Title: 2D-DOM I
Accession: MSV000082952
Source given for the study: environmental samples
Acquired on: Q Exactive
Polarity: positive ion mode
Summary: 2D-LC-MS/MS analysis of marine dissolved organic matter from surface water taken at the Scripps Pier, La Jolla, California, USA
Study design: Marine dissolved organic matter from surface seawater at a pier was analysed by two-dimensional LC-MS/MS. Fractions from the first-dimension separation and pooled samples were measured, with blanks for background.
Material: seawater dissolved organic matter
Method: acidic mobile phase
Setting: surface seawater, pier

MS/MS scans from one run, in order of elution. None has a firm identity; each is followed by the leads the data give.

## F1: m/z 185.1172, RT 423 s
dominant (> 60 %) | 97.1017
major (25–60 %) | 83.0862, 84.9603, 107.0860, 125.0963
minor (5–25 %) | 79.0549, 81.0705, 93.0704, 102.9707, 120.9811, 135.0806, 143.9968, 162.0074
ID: Tentatively COC(=O)CCCCCCCC(=O)O (C10H18O4, [M+H-H2O]+). (p = 0.58).
Chance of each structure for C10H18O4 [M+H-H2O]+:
COC(=O)CCCCCCCC(=O)O, p=0.58
Sebacic acid, O=C(O)CCCCCCCCC(=O)O, p=0.06
not listed, p=0.36
Fragment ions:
m/z 135.0806 C9H11O+ (CH6O2 lost)
m/z 125.0963 C8H13O+ (C2H4O2 lost)
m/z 107.0860 C8H11+ (C2H6O3 lost)
m/z 97.1017 C7H13+ (C3H4O3 lost)
m/z 93.0704 C7H9+ (C3H8O3 lost)
m/z 83.0862 C6H11+ (C4H6O3 lost)
m/z 81.0705 C6H9+ (C4H8O3 lost)
m/z 79.0549 C6H7+ (C4H10O3 lost)

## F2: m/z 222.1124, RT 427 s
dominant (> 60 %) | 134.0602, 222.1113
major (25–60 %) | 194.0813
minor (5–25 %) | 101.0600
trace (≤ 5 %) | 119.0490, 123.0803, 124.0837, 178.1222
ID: Formula candidates: C12H16NO3+ 0.85. The first would be C12H15NO3 as [M+H]+. Under C12H16NO3+: main product ions: 194.0813 C10H12NO3+, 178.1222 C11H16NO+, 134.0602 C8H8NO+, 123.0803 C8H11O+, 119.0490 C8H7O+, 101.0600 C5H9O2+. Losses from the precursor: C2H4 to 194.0813.

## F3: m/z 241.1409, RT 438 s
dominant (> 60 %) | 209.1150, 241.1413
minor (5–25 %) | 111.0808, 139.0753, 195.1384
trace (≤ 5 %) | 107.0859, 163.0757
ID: Tentative composition C11H22NaO4+. (p = 0.79).
Fragment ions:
m/z 241.1413 C11H22NaO4+ (precursor)
m/z 209.1150 C10H18NaO3+ (CH4O lost)
m/z 139.0753 C8H11O2+ (C3H11NaO2 lost)
m/z 111.0808 C7H11O+ (C4H11NaO3 lost)
m/z 107.0859 C8H11+ (C3H11NaO4 lost)

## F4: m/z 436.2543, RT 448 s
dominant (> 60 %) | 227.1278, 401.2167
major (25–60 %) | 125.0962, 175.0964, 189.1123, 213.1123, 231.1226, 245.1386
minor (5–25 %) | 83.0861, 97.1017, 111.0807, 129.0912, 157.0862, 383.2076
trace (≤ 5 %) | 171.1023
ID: Composition C20H38NO9+; not identified further. Likely class: Glycerolipids. (p = 0.99).
Fragment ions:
m/z 383.2076 C20H31O7+ (2 H2O + NH3 lost)
m/z 245.1386 C12H21O5+ (C8H17NO4 lost)
m/z 231.1226 C11H19O5+
m/z 227.1278 C12H19O4+
m/z 213.1123 C11H17O4+
m/z 189.1123 C9H17O4+
m/z 175.0964 C8H15O4+
m/z 171.1023 C9H15O3+
m/z 157.0862 C8H13O3+
m/z 129.0912 C7H13O2+
m/z 125.0962 C8H13O+
m/z 111.0807 C7H11O+
m/z 97.1017 C7H13+
m/z 83.0861 C6H11+

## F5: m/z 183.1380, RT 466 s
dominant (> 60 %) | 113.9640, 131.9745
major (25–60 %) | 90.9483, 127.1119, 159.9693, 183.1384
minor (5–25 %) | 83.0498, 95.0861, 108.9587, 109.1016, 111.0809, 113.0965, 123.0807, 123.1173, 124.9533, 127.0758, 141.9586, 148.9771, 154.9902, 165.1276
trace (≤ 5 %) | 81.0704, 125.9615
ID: C11H19O2+; most likely C11H18O2 as [M+H]+. No structure assigned. Much of the strong signal is not assigned to this ion.

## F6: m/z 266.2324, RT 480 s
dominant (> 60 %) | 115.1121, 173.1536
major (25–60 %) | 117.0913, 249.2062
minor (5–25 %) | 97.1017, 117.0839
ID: [M+NH4]+ of C13H28O4, probably Tri(propylene glycol) butyl ether, CCCCOCC(C)OCC(C)OCC(C)O. Likely class: Organooxygen compounds. (p = 0.71).
Chance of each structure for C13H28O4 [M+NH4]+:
Tri(propylene glycol) butyl ether, CCCCOCC(C)OCC(C)OCC(C)O, p=0.71
3-[3-(3-butoxypropoxy)propoxy]propan-1-ol, CCCCOCCCOCCCOCCCO, p=0.08
not listed, p=0.21
Fragment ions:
m/z 249.2062 C13H29O4+ (NH3 lost)
m/z 173.1536 C10H21O2+ from *C(C)COC(C)COCCCC
m/z 117.0913 C6H13O2+ from *CC(C)OCC(C)O
m/z 115.1121 C7H15O+ from *C(C)COCCCC
m/z 97.1017 C7H13+ (C6H19NO4 lost)

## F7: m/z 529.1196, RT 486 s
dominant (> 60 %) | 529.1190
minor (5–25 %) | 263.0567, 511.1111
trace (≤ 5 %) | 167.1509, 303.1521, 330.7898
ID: Formula candidates: C26H26ClN2O6S+ 0.13. Losses from the precursor: H2O to 511.1111.

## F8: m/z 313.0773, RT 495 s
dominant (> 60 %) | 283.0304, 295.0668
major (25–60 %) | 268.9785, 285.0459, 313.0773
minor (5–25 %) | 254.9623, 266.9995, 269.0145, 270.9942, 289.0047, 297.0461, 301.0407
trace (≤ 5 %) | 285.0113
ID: Losses from the precursor: H2O to 295.0668, C2H4 to 285.0459.

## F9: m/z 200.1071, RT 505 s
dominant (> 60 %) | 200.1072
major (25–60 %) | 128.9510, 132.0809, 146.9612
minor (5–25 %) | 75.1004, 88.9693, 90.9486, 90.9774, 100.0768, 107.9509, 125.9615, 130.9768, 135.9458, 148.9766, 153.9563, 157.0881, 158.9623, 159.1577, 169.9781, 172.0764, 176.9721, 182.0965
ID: Tentative composition C13H14NO+. The call may need more than this one scan.

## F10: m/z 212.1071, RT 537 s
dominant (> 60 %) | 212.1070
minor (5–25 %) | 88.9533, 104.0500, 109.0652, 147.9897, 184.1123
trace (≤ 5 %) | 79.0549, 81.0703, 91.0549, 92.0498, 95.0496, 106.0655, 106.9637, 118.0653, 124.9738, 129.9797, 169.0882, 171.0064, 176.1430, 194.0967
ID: C14H14NO+; most likely C14H13NO as [M+H]+. No structure assigned. (p = 0.76).
Fragment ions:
m/z 212.1070 C14H14NO+ (precursor)
m/z 194.0967 C14H12N+ (H2O lost)
m/z 184.1123 C13H14N+ (CO lost)
m/z 169.0882 C12H11N+•
m/z 118.0653 C8H8N+ (C6H6O lost)
m/z 109.0652 C7H9O+ (C7H5N lost)
m/z 106.0655 C7H8N+ (C7H6O lost)
m/z 104.0500 C7H6N+ (C7H8O lost)
m/z 95.0496 C6H7O+ (C8H7N lost)
m/z 92.0498 C6H6N+ (C8H8O lost)
m/z 91.0549 C7H7+ (C7H7NO lost)
m/z 81.0703 C6H9+ (C8H5NO lost)
m/z 79.0549 C6H7+ (C8H7NO lost)

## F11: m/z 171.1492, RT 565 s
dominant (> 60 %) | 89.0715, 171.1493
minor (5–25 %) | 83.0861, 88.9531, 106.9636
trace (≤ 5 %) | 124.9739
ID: C9H19N2O+; most likely C9H18N2O as [M+H]+. No structure assigned. (p = 0.79).
Fragment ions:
m/z 171.1493 C9H19N2O+ (precursor)
m/z 89.0715 C3H9N2O+ (C6H10 lost)
m/z 83.0861 C6H11+ (C3H8N2O lost)

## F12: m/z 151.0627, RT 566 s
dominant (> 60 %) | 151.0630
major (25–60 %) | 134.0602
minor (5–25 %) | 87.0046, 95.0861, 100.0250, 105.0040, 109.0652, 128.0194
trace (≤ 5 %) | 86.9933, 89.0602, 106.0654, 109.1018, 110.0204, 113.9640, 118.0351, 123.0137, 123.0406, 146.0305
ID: Small ions: 109.0652 C7H9O+, 106.0654 C7H8N+, 89.0602 C4H9O2+.

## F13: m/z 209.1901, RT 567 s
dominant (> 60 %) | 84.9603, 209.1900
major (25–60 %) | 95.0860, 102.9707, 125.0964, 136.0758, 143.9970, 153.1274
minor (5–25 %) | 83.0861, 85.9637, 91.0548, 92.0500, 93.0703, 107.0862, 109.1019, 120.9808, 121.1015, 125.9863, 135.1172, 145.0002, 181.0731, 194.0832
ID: Composition C14H25O+; not identified further.

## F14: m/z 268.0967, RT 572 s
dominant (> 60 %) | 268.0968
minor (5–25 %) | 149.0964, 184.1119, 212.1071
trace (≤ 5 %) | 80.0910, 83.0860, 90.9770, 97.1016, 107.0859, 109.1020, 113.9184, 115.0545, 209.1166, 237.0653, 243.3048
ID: Tentative composition C16H14NO3+.

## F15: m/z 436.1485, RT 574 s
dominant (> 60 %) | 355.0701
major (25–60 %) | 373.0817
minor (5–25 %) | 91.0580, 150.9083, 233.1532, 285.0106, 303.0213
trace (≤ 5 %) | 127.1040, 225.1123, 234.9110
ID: Reads as siloxane background ion. (p = 0.95)

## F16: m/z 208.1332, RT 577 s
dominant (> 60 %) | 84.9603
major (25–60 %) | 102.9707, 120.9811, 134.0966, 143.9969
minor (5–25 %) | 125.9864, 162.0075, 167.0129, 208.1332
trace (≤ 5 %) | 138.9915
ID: Tentative composition C12H18NO2+. Much of the strong signal is not assigned to this ion.

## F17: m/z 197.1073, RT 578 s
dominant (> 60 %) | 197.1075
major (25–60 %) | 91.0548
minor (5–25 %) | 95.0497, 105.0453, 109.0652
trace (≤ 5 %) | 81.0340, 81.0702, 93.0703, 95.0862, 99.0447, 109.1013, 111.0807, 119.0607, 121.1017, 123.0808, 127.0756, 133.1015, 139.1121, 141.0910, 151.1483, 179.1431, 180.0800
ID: Losses from the precursor: C6H6 to 119.0607. Small ions: 121.1017 C9H13+, 119.0607 C7H7N2+, 105.0453 C6H5N2+, 95.0862 C7H11+, 93.0703 C7H9+, 91.0548 C7H7+. Possible markers: 91.0548 (benzyl or tropylium).

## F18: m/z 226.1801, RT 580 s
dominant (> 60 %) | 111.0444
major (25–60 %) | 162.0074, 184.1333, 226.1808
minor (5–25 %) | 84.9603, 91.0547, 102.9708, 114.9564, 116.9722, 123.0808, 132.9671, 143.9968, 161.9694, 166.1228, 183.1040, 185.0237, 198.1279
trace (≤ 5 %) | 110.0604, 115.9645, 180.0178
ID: C13H24NO2+; most likely C13H23NO2 as [M+H]+. No structure assigned. (p = 0.80).
Fragment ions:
m/z 226.1808 C13H24NO2+ (precursor)
m/z 184.1333 C10H18NO2+ (C3H6 lost)
m/z 166.1228 C10H16NO+ (C3H8O lost)
m/z 123.0808 C8H11O+ (C5H13NO lost)
m/z 111.0444 C6H7O2+ (C7H17N lost)
m/z 110.0604 C6H8NO+ (C7H16O lost)
m/z 91.0547 C7H7+ (C6H17NO2 lost)

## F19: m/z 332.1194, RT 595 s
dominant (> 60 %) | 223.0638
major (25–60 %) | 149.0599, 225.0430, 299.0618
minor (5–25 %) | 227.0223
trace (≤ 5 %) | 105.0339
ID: Reads as siloxane background ion. (p = 0.95)

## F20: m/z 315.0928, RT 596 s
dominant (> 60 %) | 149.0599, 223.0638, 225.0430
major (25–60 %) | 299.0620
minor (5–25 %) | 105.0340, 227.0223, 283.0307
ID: Reads as siloxane background ion. (p = 0.95)

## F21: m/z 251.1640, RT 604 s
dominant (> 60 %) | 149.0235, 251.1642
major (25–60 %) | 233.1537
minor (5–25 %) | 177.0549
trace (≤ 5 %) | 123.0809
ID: C15H23O3+; most likely C15H22O3 as [M+H]+. No structure assigned.

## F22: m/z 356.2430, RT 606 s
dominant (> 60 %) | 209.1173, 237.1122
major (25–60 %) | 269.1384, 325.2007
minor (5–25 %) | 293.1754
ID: Tentative composition C19H34NO5+. This ion alone may not settle the call.
